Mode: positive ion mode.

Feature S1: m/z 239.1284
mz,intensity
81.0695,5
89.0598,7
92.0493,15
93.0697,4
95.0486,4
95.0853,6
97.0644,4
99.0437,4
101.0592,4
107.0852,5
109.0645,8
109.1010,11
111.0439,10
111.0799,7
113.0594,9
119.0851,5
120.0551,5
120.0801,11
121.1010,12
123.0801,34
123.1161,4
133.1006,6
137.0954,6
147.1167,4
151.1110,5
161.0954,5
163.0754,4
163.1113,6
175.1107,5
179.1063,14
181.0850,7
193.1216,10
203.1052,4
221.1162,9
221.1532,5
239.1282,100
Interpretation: Precursor loses CH2O2 to 193.1216, C2H4O2 to 179.1063. Fragments with one fitting formula: 147.1167 C11H15+, 133.1006 C10H13+, 120.0801 C8H10N+, 120.0551 C6H6N3+, 119.0851 C9H11+, 109.1010 C8H13+, 107.0852 C8H11+, 95.0853 C7H11+, 93.0697 C7H9+, 92.0493 C6H6N+, 89.0598 C4H9O2+, 81.0695 C6H9+. Commonly read as 120.0801 (phenylalanine immonium), 89.0598 (polyethylene glycol unit), though other structures fit. The spectrum may be mixed. Retention 752 s. Collision energy 32.

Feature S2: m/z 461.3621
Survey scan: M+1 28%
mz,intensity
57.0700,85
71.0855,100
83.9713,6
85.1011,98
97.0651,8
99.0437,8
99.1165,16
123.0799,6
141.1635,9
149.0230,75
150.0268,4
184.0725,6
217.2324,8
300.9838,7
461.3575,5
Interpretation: Tentatively CC(C)CCCCCCCCOC(=O)c1ccccc1C(=O)OCCCCCCCC(C)C or a related isomer (C29H48O4, [M+H]+). Class: Benzene and substituted derivatives. (p = 0.51). Retention 753 s. Collision energy 32.
Fragment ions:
461.3575: C29H49O4+ precursor
149.0230: C8H5O3+
141.1635: C10H21+
99.1165: C7H15+
99.0437: C5H7O2+
97.0651: C6H9O+
85.1011: C6H13+
71.0855: C5H11+
57.0700: C4H9+
Chance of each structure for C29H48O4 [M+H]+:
0.09 CC(C)CCCCCCCCOC(=O)c1ccccc1C(=O)OCCCCCCCC(C)C
0.08 1-O-decyl 2-O-undecyl benzene-1,2-dicarboxylate, CCCCCCCCCCCOC(=O)c1ccccc1C(=O)OCCCCCCCCCC
0.05 CC(C)CCCCCCCCCCOC(=O)c1ccccc1C(=O)OCCCCCC(C)C
0.04 1-O-decyl 2-O-(9-methyldecyl) benzene-1,2-dicarboxylate, CCCCCCCCCCOC(=O)c1ccccc1C(=O)OCCCCCCCCC(C)C
0.03 2-O-(8-methylnonyl) 1-O-undecyl benzene-1,2-dicarboxylate, CCCCCCCCCCCOC(=O)c1ccccc1C(=O)OCCCCCCCC(C)C
0.71 something else

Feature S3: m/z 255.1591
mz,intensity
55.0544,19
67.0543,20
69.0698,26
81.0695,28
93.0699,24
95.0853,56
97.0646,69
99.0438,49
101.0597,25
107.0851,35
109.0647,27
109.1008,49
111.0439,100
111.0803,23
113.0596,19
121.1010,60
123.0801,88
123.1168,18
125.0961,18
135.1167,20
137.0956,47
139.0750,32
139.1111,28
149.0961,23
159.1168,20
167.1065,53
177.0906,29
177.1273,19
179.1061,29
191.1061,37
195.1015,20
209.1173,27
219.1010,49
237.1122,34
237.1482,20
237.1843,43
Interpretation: Ion C14H23O4+, likely [M+H]+ of C14H22O4; structure open. (p = 0.77) The spectrum may be mixed. Retention 754 s. Collision energy 32.
Fragment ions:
237.1482: C14H21O3+ loss of H2O
209.1173: C12H17O3+ loss of C2H6O
195.1015: C11H15O3+ loss of C3H8O
191.1061: C12H15O2+ loss of C2H8O2
179.1061: C11H15O2+ loss of C3H8O2
177.1273: C12H17O+ loss of C2H6O3
177.0906: C11H13O2+ loss of C3H10O2
167.1065: C10H15O2+ loss of C4H8O2
159.1168: C12H15+ loss of C2H8O4
149.0961: C10H13O+
139.1111: C9H15O+
139.0750: C8H11O2+
137.0956: C9H13O+
135.1167: C10H15+
125.0961: C8H13O+
113.0596: C6H9O2+
111.0803: C7H11O+
111.0439: C6H7O2+
109.1008: C8H13+
109.0647: C7H9O+
107.0851: C8H11+
101.0597: C5H9O2+
99.0438: C5H7O2+
97.0646: C6H9O+
95.0853: C7H11+
93.0699: C7H9+
81.0695: C6H9+
69.0698: C5H9+
67.0543: C5H7+
55.0544: C4H7+

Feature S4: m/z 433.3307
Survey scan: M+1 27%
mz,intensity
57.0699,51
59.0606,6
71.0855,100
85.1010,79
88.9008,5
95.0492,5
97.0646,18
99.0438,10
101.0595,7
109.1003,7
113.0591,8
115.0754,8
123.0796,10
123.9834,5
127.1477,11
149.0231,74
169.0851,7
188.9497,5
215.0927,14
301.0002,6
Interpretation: Ion C27H45O4+, likely [M+H]+ of C27H44O4; structure open. Class: Benzene and substituted derivatives. (p = 0.89). Retention 754 s. Collision energy 32.
Fragment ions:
169.0851: C9H13O3+
149.0231: C8H5O3+
127.1477: C9H19+
115.0754: C6H11O2+
113.0591: C6H9O2+
109.1003: C8H13+
101.0595: C5H9O2+
99.0438: C5H7O2+
97.0646: C6H9O+
95.0492: C6H7O+
85.1010: C6H13+
71.0855: C5H11+
57.0699: C4H9+
Chance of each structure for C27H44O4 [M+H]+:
0.14 CC(C)CCCCCCCOC(=O)c1ccccc1C(=O)OCCCCCCC(C)C
0.09 2-O-decyl 1-O-nonyl benzene-1,2-dicarboxylate, CCCCCCCCCCOC(=O)c1ccccc1C(=O)OCCCCCCCCC
0.77 something else

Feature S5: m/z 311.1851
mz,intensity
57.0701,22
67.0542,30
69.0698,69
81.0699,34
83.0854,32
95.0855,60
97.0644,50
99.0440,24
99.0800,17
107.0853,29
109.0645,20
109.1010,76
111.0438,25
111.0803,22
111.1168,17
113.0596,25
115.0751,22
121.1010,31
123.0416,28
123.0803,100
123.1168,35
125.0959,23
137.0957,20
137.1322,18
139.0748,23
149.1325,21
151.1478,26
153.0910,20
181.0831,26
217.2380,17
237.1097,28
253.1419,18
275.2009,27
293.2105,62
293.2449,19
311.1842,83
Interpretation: Ion formula probably C15H28NaO5+. (p = 0.50) The spectrum may be mixed. Retention 754 s. Collision energy 32.
Fragment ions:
311.1842: C15H28NaO5+ precursor
237.1097: C11H18NaO4+ loss of C4H10O
181.0831: C8H14NaO3+
153.0910: C9H13O2+
151.1478: C11H19+
149.1325: C11H17+
139.0748: C8H11O2+
137.1322: C10H17+
137.0957: C9H13O+
125.0959: C8H13O+
123.0416: C5H8NaO2+
115.0751: C6H11O2+
113.0596: C6H9O2+
111.1168: C8H15+
111.0803: C7H11O+
111.0438: C6H7O2+
109.1010: C8H13+
109.0645: C7H9O+
107.0853: C8H11+
99.0800: C6H11O+
99.0440: C5H7O2+
97.0644: C6H9O+
95.0855: C7H11+
83.0854: C6H11+
81.0699: C6H9+
69.0698: C5H9+
67.0542: C5H7+
57.0701: C4H9+

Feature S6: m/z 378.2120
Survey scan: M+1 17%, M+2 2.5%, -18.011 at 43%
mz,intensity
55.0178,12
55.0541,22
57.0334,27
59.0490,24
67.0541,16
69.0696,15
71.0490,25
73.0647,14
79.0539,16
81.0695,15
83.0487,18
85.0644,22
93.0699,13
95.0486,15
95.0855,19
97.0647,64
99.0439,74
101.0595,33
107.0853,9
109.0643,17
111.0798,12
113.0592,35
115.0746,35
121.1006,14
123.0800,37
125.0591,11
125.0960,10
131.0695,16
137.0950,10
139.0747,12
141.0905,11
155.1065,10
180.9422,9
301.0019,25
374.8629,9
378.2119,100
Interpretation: Ion formula probably C17H32NO8+. (p = 0.69). Retention 756 s. Collision energy 32.
Fragment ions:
378.2119: C17H32NO8+ precursor
155.1065: C9H15O2+
141.0905: C8H13O2+
139.0747: C8H11O2+
137.0950: C9H13O+
131.0695: C6H11O3+
125.0960: C8H13O+
125.0591: C7H9O2+
115.0746: C6H11O2+
113.0592: C6H9O2+
111.0798: C7H11O+
109.0643: C7H9O+
107.0853: C8H11+
101.0595: C5H9O2+
99.0439: C5H7O2+
97.0647: C6H9O+
95.0855: C7H11+
95.0486: C6H7O+
93.0699: C7H9+
85.0644: C5H9O+
83.0487: C5H7O+
81.0695: C6H9+
79.0539: C6H7+
73.0647: C4H9O+
71.0490: C4H7O+
69.0696: C5H9+
67.0541: C5H7+
59.0490: C3H7O+
57.0334: C3H5O+
55.0541: C4H7+
55.0178: C3H3O+

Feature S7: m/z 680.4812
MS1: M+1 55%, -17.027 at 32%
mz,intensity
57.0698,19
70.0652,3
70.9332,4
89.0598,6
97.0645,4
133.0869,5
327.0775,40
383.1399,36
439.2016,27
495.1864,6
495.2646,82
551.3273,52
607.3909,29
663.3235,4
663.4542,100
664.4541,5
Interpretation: [M+NH4]+ of C42H63O4P; best candidate, uncertain: Tris(2,4-di-tert-butylphenyl)phosphate, CC(C)(C)c1ccc(OP(=O)(Oc2ccc(C(C)(C)C)cc2C(C)(C)C)Oc2ccc(C(C)(C)C)cc2C(C)(C)C)c(C(C)(C)C)c1. (p = 0.57). Retention 756 s. Collision energy 32.
Fragment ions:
663.4542: C42H64O4P+ loss of NH3
607.3909: C38H56O4P+ loss of C4H11N
551.3273: C34H48O4P+
495.2646: C30H40O4P+
439.2016: C26H32O4P+
383.1399: C22H24O4P+
327.0775: C18H16O4P+
57.0698: C4H9+
Chance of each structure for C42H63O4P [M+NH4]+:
0.57 Tris(2,4-di-tert-butylphenyl)phosphate, CC(C)(C)c1ccc(OP(=O)(Oc2ccc(C(C)(C)C)cc2C(C)(C)C)Oc2ccc(C(C)(C)C)cc2C(C)(C)C)c(C(C)(C)C)c1
0.43 something else

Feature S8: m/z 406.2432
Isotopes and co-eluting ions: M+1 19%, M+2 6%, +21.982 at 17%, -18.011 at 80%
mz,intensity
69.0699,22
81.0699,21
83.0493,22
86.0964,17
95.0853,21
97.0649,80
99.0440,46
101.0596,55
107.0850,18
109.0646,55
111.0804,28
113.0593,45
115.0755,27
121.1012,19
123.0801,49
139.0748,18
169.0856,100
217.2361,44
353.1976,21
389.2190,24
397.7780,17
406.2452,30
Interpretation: Ion C19H36NO8+, likely [M+NH4]+ of C19H32O8; structure open. (p = 0.84). Retention 757 s. Collision energy 32.
Fragment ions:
406.2452: C19H36NO8+ precursor
353.1976: C19H29O6+ loss of 2 H2O + NH3
169.0856: C9H13O3+
139.0748: C8H11O2+
115.0755: C6H11O2+
113.0593: C6H9O2+
111.0804: C7H11O+
109.0646: C7H9O+
107.0850: C8H11+
101.0596: C5H9O2+
99.0440: C5H7O2+
97.0649: C6H9O+
95.0853: C7H11+
83.0493: C5H7O+
81.0699: C6H9+
69.0699: C5H9+

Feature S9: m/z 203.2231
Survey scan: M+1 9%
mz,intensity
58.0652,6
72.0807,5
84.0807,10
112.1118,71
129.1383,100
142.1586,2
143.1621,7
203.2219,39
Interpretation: Ion C10H27N4+, likely [M+H]+ of C10H26N4; structure open. Class: Organonitrogen compounds. (p = 1.00). Retention 757 s. Collision energy 32.
Fragment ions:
203.2219: C10H27N4+ precursor
129.1383: C7H17N2+ loss of C3H10N2
84.0807: C5H10N+
72.0807: C4H10N+
58.0652: C3H8N+
Chance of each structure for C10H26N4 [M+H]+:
0.30 Spermine, NCCCNCCCCNCCCN
0.70 something else

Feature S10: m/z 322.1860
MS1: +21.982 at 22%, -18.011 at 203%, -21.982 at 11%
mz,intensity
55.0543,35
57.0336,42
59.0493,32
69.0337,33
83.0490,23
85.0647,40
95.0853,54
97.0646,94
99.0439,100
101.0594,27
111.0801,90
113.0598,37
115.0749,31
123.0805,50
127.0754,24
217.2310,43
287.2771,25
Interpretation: Ion C14H28NO7+, likely [M+NH4]+ of C14H24O7; structure open. (p = 0.73). Retention 758 s. Collision energy 32.
Fragment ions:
127.0754: C7H11O2+
115.0749: C6H11O2+
113.0598: C6H9O2+
111.0801: C7H11O+
101.0594: C5H9O2+
99.0439: C5H7O2+
97.0646: C6H9O+
95.0853: C7H11+
85.0647: C5H9O+
83.0490: C5H7O+
69.0337: C4H5O+
59.0493: C3H7O+
57.0336: C3H5O+
55.0543: C4H7+

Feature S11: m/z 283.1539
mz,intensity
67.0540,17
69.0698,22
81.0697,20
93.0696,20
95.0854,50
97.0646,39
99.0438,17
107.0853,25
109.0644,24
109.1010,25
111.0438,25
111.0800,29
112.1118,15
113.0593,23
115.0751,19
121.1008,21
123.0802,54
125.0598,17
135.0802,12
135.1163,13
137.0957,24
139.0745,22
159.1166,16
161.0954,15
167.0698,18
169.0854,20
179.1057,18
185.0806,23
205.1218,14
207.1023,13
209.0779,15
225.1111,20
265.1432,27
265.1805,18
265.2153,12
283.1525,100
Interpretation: Ion C15H23O5+, likely [M+H]+ of C15H22O5; structure open. (p = 0.74) The spectrum may be mixed. Retention 759 s. Collision energy 32.
Fragment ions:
283.1525: C15H23O5+ precursor
265.1432: C15H21O4+ loss of H2O
225.1111: C12H17O4+ loss of C3H6O
207.1023: C12H15O3+ loss of C3H8O2
205.1218: C13H17O2+ loss of C2H6O3
185.0806: C9H13O4+ loss of C6H10O
179.1057: C11H15O2+
169.0854: C9H13O3+
167.0698: C9H11O3+
161.0954: C11H13O+
159.1166: C12H15+
139.0745: C8H11O2+
137.0957: C9H13O+
135.1163: C10H15+
135.0802: C9H11O+
125.0598: C7H9O2+
115.0751: C6H11O2+
113.0593: C6H9O2+
111.0800: C7H11O+
111.0438: C6H7O2+
109.1010: C8H13+
109.0644: C7H9O+
107.0853: C8H11+
99.0438: C5H7O2+
97.0646: C6H9O+
95.0854: C7H11+
93.0696: C7H9+
81.0697: C6H9+
69.0698: C5H9+
67.0540: C5H7+
Chance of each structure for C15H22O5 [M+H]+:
0.29 artemisinin, CC1CCC2C(C)C(=O)OC3OC4(C)CCC1C32OO4
0.09 CC(C=CC1(O)C2(C)COC1(C)CC(O)C2)=CC(=O)O
0.05 CC1CCC23OOC(C)(O2)C2OC3(C1)C(C)C(=O)C2C
0.57 something else

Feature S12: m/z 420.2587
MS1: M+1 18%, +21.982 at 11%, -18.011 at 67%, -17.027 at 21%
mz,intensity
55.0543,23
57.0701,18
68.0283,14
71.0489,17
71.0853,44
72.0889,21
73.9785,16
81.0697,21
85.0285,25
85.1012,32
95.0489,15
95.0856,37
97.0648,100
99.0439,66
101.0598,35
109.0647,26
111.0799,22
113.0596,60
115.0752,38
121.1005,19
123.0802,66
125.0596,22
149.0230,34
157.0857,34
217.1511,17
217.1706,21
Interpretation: Ion C20H38NO8+, likely [M+NH4]+ of C20H34O8; structure open. (p = 0.79). Retention 760 s. Collision energy 32.
Fragment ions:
157.0857: C8H13O3+
149.0230: C8H5O3+
125.0596: C7H9O2+
115.0752: C6H11O2+
113.0596: C6H9O2+
111.0799: C7H11O+
109.0647: C7H9O+
101.0598: C5H9O2+
99.0439: C5H7O2+
97.0648: C6H9O+
95.0856: C7H11+
95.0489: C6H7O+
85.1012: C6H13+
85.0285: C4H5O2+
81.0697: C6H9+
71.0853: C5H11+
71.0489: C4H7O+
57.0701: C4H9+
55.0543: C4H7+

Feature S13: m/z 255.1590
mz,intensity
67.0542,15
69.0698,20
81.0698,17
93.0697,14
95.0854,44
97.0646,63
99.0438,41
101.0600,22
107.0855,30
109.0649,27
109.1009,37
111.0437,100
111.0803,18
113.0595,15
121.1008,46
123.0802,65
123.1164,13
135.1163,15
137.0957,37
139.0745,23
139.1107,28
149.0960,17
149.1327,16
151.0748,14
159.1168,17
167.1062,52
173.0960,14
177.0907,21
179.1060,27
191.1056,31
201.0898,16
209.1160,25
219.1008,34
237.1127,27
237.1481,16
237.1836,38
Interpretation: Ion C14H23O4+, likely [M+H]+ of C14H22O4; structure open. (p = 0.78) The spectrum may be mixed. Retention 762 s. Collision energy 32.
Fragment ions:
237.1481: C14H21O3+ loss of H2O
209.1160: C12H17O3+ loss of C2H6O
191.1056: C12H15O2+ loss of C2H8O2
179.1060: C11H15O2+ loss of C3H8O2
177.0907: C11H13O2+ loss of C3H10O2
173.0960: C12H13O+ loss of C2H10O3
167.1062: C10H15O2+ loss of C4H8O2
159.1168: C12H15+ loss of C2H8O4
151.0748: C9H11O2+
149.1327: C11H17+
149.0960: C10H13O+
139.1107: C9H15O+
139.0745: C8H11O2+
137.0957: C9H13O+
135.1163: C10H15+
113.0595: C6H9O2+
111.0803: C7H11O+
111.0437: C6H7O2+
109.1009: C8H13+
109.0649: C7H9O+
107.0855: C8H11+
101.0600: C5H9O2+
99.0438: C5H7O2+
97.0646: C6H9O+
95.0854: C7H11+
93.0697: C7H9+
81.0698: C6H9+
69.0698: C5H9+
67.0542: C5H7+

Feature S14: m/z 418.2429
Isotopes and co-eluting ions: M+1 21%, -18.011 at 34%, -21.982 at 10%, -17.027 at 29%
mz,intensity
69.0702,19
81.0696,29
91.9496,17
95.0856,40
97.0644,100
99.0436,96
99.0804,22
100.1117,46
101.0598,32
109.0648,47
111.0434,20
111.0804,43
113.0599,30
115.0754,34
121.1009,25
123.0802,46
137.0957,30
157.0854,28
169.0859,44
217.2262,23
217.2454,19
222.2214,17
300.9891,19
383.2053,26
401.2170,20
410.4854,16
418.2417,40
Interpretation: Ion formula probably C20H36NO8+. This ion alone may not settle the call. (p = 0.77). Retention 763 s. Collision energy 32.
Fragment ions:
418.2417: C20H36NO8+ precursor
401.2170: C20H33O8+ loss of NH3
383.2053: C20H31O7+ loss of H2O + NH3
222.2214: C15H28N+
169.0859: C9H13O3+
157.0854: C8H13O3+
137.0957: C9H13O+
115.0754: C6H11O2+
113.0599: C6H9O2+
111.0804: C7H11O+
111.0434: C6H7O2+
109.0648: C7H9O+
101.0598: C5H9O2+
100.1117: C6H14N+
99.0804: C6H11O+
99.0436: C5H7O2+
97.0644: C6H9O+
95.0856: C7H11+
81.0696: C6H9+
69.0702: C5H9+

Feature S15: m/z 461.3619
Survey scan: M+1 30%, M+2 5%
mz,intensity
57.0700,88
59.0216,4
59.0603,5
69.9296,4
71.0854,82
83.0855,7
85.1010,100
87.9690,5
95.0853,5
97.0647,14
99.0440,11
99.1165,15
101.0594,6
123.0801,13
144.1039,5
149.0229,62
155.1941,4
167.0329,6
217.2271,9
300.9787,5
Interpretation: Tentatively CC(C)CCCCCCCCOC(=O)c1ccccc1C(=O)OCCCCCCCC(C)C or a related isomer (C29H48O4, [M+H]+). Class: Benzene and substituted derivatives. (p = 0.51). Retention 763 s. Collision energy 32.
Fragment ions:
167.0329: C8H7O4+
149.0229: C8H5O3+
101.0594: C5H9O2+
99.1165: C7H15+
99.0440: C5H7O2+
97.0647: C6H9O+
95.0853: C7H11+
85.1010: C6H13+
83.0855: C6H11+
71.0854: C5H11+
57.0700: C4H9+
Chance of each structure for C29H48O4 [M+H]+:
0.09 CC(C)CCCCCCCCOC(=O)c1ccccc1C(=O)OCCCCCCCC(C)C
0.08 1-O-decyl 2-O-undecyl benzene-1,2-dicarboxylate, CCCCCCCCCCCOC(=O)c1ccccc1C(=O)OCCCCCCCCCC
0.05 CC(C)CCCCCCCCCCOC(=O)c1ccccc1C(=O)OCCCCCC(C)C
0.04 1-O-decyl 2-O-(9-methyldecyl) benzene-1,2-dicarboxylate, CCCCCCCCCCOC(=O)c1ccccc1C(=O)OCCCCCCCCC(C)C
0.03 2-O-(8-methylnonyl) 1-O-undecyl benzene-1,2-dicarboxylate, CCCCCCCCCCCOC(=O)c1ccccc1C(=O)OCCCCCCCC(C)C
0.71 something else

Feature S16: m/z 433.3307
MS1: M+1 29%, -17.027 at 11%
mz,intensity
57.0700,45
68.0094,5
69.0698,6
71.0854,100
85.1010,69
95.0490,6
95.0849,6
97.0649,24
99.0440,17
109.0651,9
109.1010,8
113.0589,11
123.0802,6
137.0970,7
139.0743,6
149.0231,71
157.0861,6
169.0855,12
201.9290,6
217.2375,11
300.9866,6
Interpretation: Ion C27H45O4+, likely [M+H]+ of C27H44O4; structure open. (p = 0.88). Retention 764 s. Collision energy 32.
Fragment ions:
169.0855: C9H13O3+
157.0861: C8H13O3+
149.0231: C8H5O3+
139.0743: C8H11O2+
113.0589: C6H9O2+
109.1010: C8H13+
109.0651: C7H9O+
99.0440: C5H7O2+
97.0649: C6H9O+
95.0849: C7H11+
95.0490: C6H7O+
85.1010: C6H13+
71.0854: C5H11+
69.0698: C5H9+
57.0700: C4H9+
Chance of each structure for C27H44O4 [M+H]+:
0.14 CC(C)CCCCCCCOC(=O)c1ccccc1C(=O)OCCCCCCC(C)C
0.09 2-O-decyl 1-O-nonyl benzene-1,2-dicarboxylate, CCCCCCCCCCOC(=O)c1ccccc1C(=O)OCCCCCCCCC
0.77 something else

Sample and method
Organism or sample type: Mus musculus
Instrument: Thermo Q Exactive HF hybrid Orbitrap
Medium: standard chow diet
Material: liver
Study: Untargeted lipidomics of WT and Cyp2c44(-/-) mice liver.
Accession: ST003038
